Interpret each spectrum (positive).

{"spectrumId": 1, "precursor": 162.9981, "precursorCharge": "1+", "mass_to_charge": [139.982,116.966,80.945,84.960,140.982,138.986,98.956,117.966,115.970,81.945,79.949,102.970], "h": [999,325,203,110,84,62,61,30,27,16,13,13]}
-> Reads as inorganic or metal-containing ion. Retention 1.4 min.

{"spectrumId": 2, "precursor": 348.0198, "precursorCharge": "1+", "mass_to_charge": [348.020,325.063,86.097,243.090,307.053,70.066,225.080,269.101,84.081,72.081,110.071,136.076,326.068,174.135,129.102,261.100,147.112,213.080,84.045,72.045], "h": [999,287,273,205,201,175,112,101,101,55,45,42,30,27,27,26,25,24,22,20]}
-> Composition C11H11N5NaO3S2+; not identified further. Another ion of the same compound would help confirm this. Retention 1.5 min.

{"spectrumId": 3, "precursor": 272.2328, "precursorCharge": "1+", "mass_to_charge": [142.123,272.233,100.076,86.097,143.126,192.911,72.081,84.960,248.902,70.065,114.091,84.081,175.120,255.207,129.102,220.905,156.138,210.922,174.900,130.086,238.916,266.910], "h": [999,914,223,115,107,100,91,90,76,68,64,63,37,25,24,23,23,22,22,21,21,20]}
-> Best ion formula, uncertain: C14H30N3O2+. Retention 1.5 min.
Assigned peaks: 70.065 C4H8N+; 72.081 C4H10N+; 84.081 C5H10N+; 86.097 C5H12N+; 100.076 C5H10NO+; 114.091 C6H12NO+; 142.123 C8H16NO+; 272.233 C14H30N3O2+ (precursor)

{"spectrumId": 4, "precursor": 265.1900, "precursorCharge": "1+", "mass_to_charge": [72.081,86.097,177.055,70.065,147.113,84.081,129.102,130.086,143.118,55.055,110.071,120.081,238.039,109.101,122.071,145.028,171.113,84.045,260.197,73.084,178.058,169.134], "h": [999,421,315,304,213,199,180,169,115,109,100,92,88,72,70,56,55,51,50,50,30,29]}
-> By mass alone: 147.113 C6H15N2O2+, 120.081 C8H10N+, 109.101 C8H13+, 86.097 C5H12N+, 84.081 C5H10N+, 84.045 C4H6NO+, 72.081 C4H10N+, 70.065 C4H8N+, 55.055 C4H7+. No confident formula. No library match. Retention 1.7 min.

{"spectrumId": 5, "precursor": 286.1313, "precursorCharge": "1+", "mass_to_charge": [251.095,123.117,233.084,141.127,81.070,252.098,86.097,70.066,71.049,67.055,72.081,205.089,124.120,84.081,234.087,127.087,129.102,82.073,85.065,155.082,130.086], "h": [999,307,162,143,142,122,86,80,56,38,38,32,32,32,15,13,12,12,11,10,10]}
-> Best ion formula, uncertain: C10H24NO6S+. Retention 1.5 min.
Assigned peaks: 71.049 C4H7O+; 81.070 C6H9+; 123.117 C9H15+; 141.127 C9H17O+; 233.084 C10H17O4S+ loss of 2 H2O + NH3; 251.095 C10H19O5S+ loss of H2O + NH3

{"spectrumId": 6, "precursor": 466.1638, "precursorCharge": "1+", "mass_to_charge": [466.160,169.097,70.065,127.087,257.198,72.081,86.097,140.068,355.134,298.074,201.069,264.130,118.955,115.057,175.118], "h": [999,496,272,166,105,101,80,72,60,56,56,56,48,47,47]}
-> By mass alone: 127.087 C6H11N2O+, 86.097 C5H12N+, 72.081 C4H10N+, 70.065 C4H8N+. No confident formula. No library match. Retention 1.5 min.

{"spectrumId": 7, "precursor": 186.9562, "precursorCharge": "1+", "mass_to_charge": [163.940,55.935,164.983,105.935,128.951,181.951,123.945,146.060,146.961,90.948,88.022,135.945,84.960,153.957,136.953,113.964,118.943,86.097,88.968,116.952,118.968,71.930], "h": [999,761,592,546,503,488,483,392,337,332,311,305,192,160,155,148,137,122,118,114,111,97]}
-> Reads as inorganic or metal-containing ion. Retention 1.2 min.

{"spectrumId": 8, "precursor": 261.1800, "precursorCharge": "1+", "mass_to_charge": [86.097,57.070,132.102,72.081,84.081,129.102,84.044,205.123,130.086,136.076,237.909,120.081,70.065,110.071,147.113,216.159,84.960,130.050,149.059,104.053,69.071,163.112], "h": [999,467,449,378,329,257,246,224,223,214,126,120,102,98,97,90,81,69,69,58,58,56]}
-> By mass alone: 147.113 C6H15N2O2+, 130.050 C5H8NO3+, 86.097 C5H12N+, 84.081 C5H10N+, 84.044 C4H6NO+, 72.081 C4H10N+, 70.065 C4H8N+, 69.071 C5H9+, 57.070 C4H9+. Ranked ion formulas (unconfirmed): C12H25N2O4+ (78% of fragment height). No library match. Retention 1.3 min.

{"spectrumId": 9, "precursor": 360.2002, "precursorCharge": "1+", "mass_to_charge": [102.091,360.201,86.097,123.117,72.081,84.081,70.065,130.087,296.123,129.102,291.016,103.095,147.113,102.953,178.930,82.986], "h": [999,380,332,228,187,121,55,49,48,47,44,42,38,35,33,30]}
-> Likely formula C17H29NO7 ([M+H]+, ion C17H30NO7+). Retention 1.4 min.
Structure candidates for C17H29NO7 [M+H]+, most likely first: CC1(C)CC(OC(=O)CC(CC(=O)O)C(=O)O)CC(C)(C)N1CCO (in silico), p=0.13; none of these, p=0.87
Assigned peaks: 70.065 C4H8N+; 72.081 C4H10N+; 84.081 C5H10N+; 86.097 C5H12N+; 102.091 C5H12NO+; 123.117 C9H15+; 130.087 C6H12NO2+; 360.201 C17H30NO7+ (precursor)

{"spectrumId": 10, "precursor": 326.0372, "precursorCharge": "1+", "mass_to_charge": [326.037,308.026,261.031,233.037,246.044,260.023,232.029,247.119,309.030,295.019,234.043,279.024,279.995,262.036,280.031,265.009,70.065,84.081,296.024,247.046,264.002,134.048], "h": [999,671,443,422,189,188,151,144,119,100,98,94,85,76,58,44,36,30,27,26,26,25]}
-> [M+H]+ of C11H11N5O3S2, probably Urothion, CSc1c(C(O)CO)sc2nc3nc(N)[nH]c(=O)c3nc12. Likely class: Pteridines and derivatives. Retention 1.5 min.
Structure candidates for C11H11N5O3S2 [M+H]+, most likely first: Urothion, CSc1c(C(O)CO)sc2nc3nc(N)[nH]c(=O)c3nc12, p=0.77; none of these, p=0.23
Assigned peaks: 70.065 C4H8N+; 232.029 C9H6N5OS+ loss of C2H6O2S; 246.044 C10H8N5OS+ loss of CH4O2S; 260.023 C10H6N5O2S+ loss of CH6OS; 261.031 C10H7N5O2S+•; 279.024 C10H9N5OS2+•; 279.995 C9H6N5O2S2+ loss of C2H6O; 280.031 C10H10N5OS2+ loss of CH2O2; 295.019 C10H9N5O2S2+•; 308.026 C11H10N5O2S2+ loss of H2O; 326.037 C11H12N5O3S2+ (precursor)

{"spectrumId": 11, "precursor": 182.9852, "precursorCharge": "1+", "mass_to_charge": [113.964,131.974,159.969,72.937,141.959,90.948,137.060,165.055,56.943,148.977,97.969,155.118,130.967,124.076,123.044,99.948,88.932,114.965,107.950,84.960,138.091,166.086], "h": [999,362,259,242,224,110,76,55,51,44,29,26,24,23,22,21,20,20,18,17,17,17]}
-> Reads as inorganic or metal-containing ion. Retention 1.4 min.

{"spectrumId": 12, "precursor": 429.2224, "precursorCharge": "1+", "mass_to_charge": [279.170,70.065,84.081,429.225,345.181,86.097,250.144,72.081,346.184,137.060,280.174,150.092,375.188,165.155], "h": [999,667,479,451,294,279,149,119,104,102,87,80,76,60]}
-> By mass alone: 150.092 C9H12NO+, 86.097 C5H12N+, 84.081 C5H10N+, 72.081 C4H10N+, 70.065 C4H8N+. Ranked ion formulas (unconfirmed): C20H33N2O8+ (96% of fragment height). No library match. Retention 1.2 min.

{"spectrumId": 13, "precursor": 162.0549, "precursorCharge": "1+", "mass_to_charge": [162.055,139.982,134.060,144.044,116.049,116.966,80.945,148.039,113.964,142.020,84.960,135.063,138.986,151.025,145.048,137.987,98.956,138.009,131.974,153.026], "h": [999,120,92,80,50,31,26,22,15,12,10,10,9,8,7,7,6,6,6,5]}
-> Likely formula C9H7NO2 ([M+H]+, ion C9H8NO2+). Retention 1.7 min.
Structure candidates for C9H7NO2 [M+H]+, most likely first: 2,4-Quinolinediol, Oc1cc(O)c2ccccc2n1, p=0.13; 2,3-dihydroisoquinoline-1,4-dione, O=C1CNC(=O)c2ccccc21, p=0.04; quinoline-2,6-diol, Oc1ccc2nc(O)ccc2c1, p=0.03; 1,2-dihydroisoquinoline-3,4-dione, O=C1NCc2ccccc2C1=O, p=0.03; none of these, p=0.77
Assigned peaks: 116.049 C8H6N+ loss of CH2O2; 134.060 C8H8NO+ loss of CO; 144.044 C9H6NO+ loss of H2O; 148.039 C8H6NO2+ loss of CH2; 162.055 C9H8NO2+ (precursor)

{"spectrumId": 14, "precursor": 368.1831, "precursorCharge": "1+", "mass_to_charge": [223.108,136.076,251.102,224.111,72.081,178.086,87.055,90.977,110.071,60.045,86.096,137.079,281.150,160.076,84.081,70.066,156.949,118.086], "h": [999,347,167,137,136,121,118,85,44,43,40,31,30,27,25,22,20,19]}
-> [M+H]+ of C17H25N3O6; probably Ser-Tyr-Val, CC(C)C(NC(=O)C(Cc1ccc(O)cc1)NC(=O)C(N)CO)C(=O)O or a near isomer. Likely class: Carboxylic acids and derivatives. Retention 1.5 min.
Structure candidates for C17H25N3O6 [M+H]+, most likely first: Ser-Tyr-Val, CC(C)C(NC(=O)C(Cc1ccc(O)cc1)NC(=O)C(N)CO)C(=O)O, p=0.74; Tyr-Ser-Val, CC(C)C(NC(=O)C(CO)NC(=O)C(N)Cc1ccc(O)cc1)C(=O)O, p=0.07; none of these, p=0.19
Assigned peaks: 60.045 C2H6NO+; 72.081 C4H10N+; 87.055 C3H7N2O+; 110.071 C5H8N3+; 136.076 C8H10NO+; 178.086 C10H12NO2+; 223.108 C11H15N2O3+; 251.102 C12H15N2O4+

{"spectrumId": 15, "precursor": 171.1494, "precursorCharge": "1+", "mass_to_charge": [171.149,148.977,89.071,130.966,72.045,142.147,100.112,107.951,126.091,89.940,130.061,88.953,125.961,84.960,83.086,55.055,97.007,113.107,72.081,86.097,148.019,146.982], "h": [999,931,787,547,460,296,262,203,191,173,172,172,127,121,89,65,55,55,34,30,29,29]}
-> Likely formula C9H18N2O ([M+H]+, ion C9H19N2O+). Retention 1.5 min.

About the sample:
Source: Mus musculus
Mass spectrometer: Q Exactive
Preparation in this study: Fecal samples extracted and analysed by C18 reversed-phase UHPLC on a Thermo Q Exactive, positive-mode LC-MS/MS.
Sample metadata: treatment: control (no sleep disruption); medium: high-fat diet; time: day 4 of sleep disruption; strain: C57BL/6N; latitude and longitude as deposited: 42.06 N, 87.67 W; material: feces; method: C18 RP UHPLC, Q Exactive, positive mode
Dataset: ONR MouseStudy
